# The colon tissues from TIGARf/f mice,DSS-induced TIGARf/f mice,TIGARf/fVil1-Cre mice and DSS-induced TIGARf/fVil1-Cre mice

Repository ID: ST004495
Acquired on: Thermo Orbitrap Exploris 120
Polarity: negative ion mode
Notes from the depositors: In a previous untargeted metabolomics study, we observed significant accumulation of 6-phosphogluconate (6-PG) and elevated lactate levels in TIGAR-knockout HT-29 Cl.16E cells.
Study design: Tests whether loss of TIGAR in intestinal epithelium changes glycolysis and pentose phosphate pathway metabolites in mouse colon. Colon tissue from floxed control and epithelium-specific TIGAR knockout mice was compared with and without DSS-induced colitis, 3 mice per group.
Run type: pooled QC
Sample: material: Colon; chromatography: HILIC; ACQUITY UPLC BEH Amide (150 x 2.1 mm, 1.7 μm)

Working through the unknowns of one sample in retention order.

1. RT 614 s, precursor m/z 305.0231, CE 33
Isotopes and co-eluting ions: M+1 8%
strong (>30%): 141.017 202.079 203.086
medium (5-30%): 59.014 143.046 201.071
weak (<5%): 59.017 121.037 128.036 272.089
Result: Likely salt cluster ion: C8H12O8Na3-. This scan alone may not settle the call.

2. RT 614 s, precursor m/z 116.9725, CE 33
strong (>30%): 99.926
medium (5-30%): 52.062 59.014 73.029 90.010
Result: Unassigned. The spectrum may be mixed.

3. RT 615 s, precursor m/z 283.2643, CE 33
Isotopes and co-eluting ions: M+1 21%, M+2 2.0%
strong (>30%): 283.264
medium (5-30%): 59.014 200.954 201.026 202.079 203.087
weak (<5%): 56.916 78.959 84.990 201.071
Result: Ion C18H35O2-, likely [M-H]- of C18H36O2; structure open.

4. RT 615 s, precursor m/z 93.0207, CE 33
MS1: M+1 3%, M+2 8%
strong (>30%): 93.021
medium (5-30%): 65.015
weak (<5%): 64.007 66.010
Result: Ion C3HN4-, likely [M-H]- of C3H2N4; structure open.

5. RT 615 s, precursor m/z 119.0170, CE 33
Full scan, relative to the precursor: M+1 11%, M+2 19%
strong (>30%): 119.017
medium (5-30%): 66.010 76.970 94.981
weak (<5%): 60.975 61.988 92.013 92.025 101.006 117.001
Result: Reads as inorganic or metal-containing ion. This scan alone may not settle the call.

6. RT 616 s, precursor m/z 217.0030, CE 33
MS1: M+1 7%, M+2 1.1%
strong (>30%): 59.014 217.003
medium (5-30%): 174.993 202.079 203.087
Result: Mass differences fit C2H2O to 174.993. Small ions: 59.014 C2H3O2-. Ranked ion formulas (unconfirmed): C4H11O6P2- (60% of fragment height).

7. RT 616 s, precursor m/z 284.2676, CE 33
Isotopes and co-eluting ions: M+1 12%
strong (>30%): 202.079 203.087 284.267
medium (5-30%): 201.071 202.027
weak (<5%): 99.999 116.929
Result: The ion is C18H35O2-. What was isolated is the M+1 isotope of that ion.

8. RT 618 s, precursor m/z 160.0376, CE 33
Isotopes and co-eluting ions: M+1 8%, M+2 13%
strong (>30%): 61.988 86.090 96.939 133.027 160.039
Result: The ion is C5H2N7-. This scan alone may not settle the call.

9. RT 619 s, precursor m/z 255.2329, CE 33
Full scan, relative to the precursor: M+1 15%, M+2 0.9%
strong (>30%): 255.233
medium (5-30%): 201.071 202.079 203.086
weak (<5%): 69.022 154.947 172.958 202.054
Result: Ion C16H31O2-, likely [M-H]- of C16H32O2; structure open.

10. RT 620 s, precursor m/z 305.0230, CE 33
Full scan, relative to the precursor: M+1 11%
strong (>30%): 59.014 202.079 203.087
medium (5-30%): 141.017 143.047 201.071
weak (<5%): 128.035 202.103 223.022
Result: Likely salt cluster ion: C8H12O8Na3-. This scan alone may not settle the call.

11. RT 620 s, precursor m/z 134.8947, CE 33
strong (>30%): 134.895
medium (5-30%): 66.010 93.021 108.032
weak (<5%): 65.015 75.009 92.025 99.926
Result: Unknown. The spectrum may be mixed.

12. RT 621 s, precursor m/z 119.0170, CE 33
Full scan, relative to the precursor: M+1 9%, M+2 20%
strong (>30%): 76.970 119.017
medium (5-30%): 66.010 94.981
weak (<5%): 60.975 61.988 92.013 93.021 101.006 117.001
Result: Reads as inorganic or metal-containing ion. This scan alone may not settle the call.

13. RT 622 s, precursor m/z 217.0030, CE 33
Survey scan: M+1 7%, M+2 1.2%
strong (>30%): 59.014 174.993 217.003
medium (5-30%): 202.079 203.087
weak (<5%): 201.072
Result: Mass differences fit C2H2O to 174.993. Small ions: 59.014 C2H3O2-. Ranked ion formulas (unconfirmed): C4H11O6P2- (57% of fragment height).

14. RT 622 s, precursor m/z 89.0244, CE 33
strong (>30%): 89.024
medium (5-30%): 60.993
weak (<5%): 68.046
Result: Ion C3H5O3-, likely [M-H]- of C3H6O3; structure open. This scan alone may not settle the call.
Structure candidates for C3H6O3 [M-H]-, most likely first: Glyceraldehyde, O=CC(O)CO (0.23); oxetane-2,4-diol, OC1CC(O)O1 (0.05); 3-hydroxypropionic acid, O=C(O)CCO (0.05); none of these (0.67)
Peak formulas, by exact mass: m/z 60.993 CHO3-; m/z 89.024 C3H5O3- (precursor)

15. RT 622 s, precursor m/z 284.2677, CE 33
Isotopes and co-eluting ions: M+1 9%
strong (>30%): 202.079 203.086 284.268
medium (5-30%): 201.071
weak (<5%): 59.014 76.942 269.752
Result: The ion is C18H35O2-. What was isolated is the M+1 isotope of that ion.

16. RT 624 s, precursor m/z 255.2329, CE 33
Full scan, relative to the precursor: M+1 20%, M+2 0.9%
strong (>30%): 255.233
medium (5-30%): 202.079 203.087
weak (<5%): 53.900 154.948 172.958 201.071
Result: Ion C16H31O2-, likely [M-H]- of C16H32O2; structure open.

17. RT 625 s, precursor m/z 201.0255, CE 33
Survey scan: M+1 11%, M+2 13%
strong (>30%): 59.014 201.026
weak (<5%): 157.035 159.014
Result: Ranked ion formulas (unconfirmed): C5H13O4S2- (60% of fragment height).

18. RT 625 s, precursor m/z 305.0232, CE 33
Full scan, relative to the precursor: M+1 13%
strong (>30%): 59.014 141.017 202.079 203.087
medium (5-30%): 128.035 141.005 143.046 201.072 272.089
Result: Likely salt cluster ion: C8H12O8Na3-.

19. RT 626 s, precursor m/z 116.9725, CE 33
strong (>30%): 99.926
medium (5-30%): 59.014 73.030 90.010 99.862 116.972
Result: No confident match or formula. The spectrum may be mixed.

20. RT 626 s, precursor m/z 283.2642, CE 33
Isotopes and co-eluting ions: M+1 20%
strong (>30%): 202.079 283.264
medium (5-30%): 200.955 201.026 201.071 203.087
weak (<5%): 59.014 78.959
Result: The ion is C18H35O2-.

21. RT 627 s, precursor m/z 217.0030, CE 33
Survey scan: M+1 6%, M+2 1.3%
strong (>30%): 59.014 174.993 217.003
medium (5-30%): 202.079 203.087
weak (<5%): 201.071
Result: Mass differences fit C2H2O to 174.993. Small ions: 59.014 C2H3O2-. Ranked ion formulas (unconfirmed): C4H11O6P2- (62% of fragment height).

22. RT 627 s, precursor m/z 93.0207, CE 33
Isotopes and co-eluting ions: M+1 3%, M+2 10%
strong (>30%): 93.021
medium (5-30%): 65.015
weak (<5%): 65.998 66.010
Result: Ion C3HN4-, likely [M-H]- of C3H2N4; structure open.

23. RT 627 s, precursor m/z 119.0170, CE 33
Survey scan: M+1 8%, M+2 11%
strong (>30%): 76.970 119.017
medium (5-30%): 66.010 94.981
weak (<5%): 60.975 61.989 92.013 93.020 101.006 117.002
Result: Reads as inorganic or metal-containing ion.

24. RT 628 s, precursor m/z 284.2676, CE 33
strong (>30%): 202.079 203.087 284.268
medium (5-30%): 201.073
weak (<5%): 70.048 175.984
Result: The ion is C18H35O2-. What was isolated is the M+1 isotope of that ion.

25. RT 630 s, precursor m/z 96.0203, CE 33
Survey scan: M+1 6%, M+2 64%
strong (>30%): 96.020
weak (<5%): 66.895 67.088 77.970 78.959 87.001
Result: Reads as inorganic or metal-containing ion.

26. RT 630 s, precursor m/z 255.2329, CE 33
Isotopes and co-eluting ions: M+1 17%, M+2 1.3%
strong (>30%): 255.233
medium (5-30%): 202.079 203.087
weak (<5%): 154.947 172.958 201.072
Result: Ion C16H31O2-, likely [M-H]- of C16H32O2; structure open.

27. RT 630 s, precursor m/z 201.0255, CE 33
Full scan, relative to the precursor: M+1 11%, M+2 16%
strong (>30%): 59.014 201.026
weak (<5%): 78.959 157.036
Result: Ranked ion formulas (unconfirmed): C5H13O4S2- (60% of fragment height).

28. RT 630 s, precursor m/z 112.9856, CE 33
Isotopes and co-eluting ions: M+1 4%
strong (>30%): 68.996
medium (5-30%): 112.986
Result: Likely Trifluoroacetic acid, O=C(O)C(F)(F)F (C2HF3O2, [M-H]-). Likely class: Carboxylic acids and derivatives. This scan alone may not settle the call.
Structure candidates for C2HF3O2 [M-H]-, most likely first: Trifluoroacetic acid, O=C(O)C(F)(F)F (0.77); none of these (0.23)
Peak formulas, by exact mass: m/z 68.996 CF3-; m/z 112.986 C2F3O2- (precursor)

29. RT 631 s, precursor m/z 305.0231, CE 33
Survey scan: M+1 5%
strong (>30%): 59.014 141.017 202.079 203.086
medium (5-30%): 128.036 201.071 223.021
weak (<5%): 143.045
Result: Likely salt cluster ion: C8H12O8Na3-.

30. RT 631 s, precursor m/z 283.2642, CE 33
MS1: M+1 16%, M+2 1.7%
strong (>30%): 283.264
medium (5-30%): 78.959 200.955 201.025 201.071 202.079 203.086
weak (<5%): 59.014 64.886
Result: Ion C18H35O2-, likely [M-H]- of C18H36O2; structure open.
